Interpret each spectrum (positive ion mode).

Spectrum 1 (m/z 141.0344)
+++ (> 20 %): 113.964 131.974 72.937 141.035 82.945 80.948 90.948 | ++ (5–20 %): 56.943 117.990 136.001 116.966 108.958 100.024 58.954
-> Composition C5H10NaOS+; not identified further. Another ion of the same compound would help confirm this. Much of the strong signal is not assigned to this ion. tR 0.5 min.

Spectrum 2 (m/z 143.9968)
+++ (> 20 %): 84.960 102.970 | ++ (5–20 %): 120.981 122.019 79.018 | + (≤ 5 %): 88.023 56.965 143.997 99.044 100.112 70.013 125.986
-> Reads as inorganic or metal-containing ion. tR 0.6 min.

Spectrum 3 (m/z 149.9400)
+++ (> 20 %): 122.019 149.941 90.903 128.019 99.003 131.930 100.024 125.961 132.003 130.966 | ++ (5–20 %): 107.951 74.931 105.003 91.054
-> Reads as inorganic or metal-containing ion. tR 0.6 min.

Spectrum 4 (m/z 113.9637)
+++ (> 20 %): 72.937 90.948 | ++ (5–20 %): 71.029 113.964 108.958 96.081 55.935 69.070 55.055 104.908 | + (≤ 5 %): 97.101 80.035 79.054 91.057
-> Reads as iron adduct ion (FeC2H4NO+). tR 0.6 min.

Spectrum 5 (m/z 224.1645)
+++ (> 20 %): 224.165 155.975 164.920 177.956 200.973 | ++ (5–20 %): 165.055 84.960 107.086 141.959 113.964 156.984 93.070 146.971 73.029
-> Best ion formula, uncertain: C13H22NO2+. This scan alone may not settle the call. Much of the strong signal is not assigned to this ion. tR 0.6 min.

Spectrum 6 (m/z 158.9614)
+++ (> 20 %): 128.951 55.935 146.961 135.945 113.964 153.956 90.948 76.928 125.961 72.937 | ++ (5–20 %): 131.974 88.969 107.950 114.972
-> Reads as inorganic or metal-containing ion. tR 0.6 min.

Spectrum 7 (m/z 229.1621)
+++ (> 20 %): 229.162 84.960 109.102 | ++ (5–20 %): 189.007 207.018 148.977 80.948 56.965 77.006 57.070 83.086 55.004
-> Best ion formula, uncertain: C13H25OS+. This scan alone may not settle the call. tR 0.6 min.

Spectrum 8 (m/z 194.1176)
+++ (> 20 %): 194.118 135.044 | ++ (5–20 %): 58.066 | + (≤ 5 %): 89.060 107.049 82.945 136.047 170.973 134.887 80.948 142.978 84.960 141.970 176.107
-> Likely formula C11H16NO2 ([M]+, ion C11H16NO2+). tR 0.6 min.
Chance of each structure for C11H16NO2 [M]+: (4-carboxyphenyl)methyl-trimethylazanium, C[N+](C)(C)Cc1ccc(C(=O)O)cc1: 0.57; (3-carboxyphenyl)methyl-trimethylazanium, C[N+](C)(C)Cc1cccc(C(=O)O)c1: 0.06; none of these: 0.37
Peak formulas, by exact mass: 58.066: C3H8N+; 107.049: C7H7O+ loss of C4H9NO; 135.044: C8H7O2+ loss of C3H9N; 194.118: precursor

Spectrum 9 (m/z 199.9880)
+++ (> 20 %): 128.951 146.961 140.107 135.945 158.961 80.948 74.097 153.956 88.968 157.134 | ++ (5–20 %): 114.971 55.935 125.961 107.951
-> Reads as inorganic or metal-containing ion. tR 0.7 min.

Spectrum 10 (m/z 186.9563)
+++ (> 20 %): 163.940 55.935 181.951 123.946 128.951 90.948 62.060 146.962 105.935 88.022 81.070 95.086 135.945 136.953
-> Reads as inorganic or metal-containing ion. tR 0.7 min.

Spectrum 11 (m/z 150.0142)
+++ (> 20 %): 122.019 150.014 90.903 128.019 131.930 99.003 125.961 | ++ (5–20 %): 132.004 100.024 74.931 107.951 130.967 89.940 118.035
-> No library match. No formula scored well. Mass differences fit H2O to 132.004, CO to 122.019. tR 0.7 min.

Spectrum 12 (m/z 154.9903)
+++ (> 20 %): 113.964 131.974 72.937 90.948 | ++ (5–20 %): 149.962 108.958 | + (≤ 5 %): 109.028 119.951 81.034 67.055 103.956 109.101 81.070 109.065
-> Reads as inorganic or metal-containing ion. tR 0.7 min.

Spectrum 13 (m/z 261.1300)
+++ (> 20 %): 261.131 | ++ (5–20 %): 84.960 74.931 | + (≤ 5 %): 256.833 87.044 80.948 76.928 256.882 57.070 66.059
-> Best ion formula, uncertain: C10H22NaO6+. Another ion of the same compound would help confirm this. tR 0.7 min.

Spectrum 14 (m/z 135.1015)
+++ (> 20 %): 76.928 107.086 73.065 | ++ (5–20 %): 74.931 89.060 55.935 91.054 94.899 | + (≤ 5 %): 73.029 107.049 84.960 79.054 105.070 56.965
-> Composition C6H15O3+; not identified further. Much of the strong signal is not assigned to this ion. tR 0.7 min.

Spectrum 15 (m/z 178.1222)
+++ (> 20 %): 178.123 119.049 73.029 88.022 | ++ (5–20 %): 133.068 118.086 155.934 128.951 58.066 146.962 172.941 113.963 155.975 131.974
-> Best ion formula, uncertain: C11H16NO+. tR 0.8 min.

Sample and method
Source given for the study: environmental samples
MS platform: Q Exactive
Preparation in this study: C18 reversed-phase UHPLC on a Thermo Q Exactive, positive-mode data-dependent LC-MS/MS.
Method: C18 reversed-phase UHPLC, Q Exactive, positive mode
Data set: EMP 500 Metabolomics
Repository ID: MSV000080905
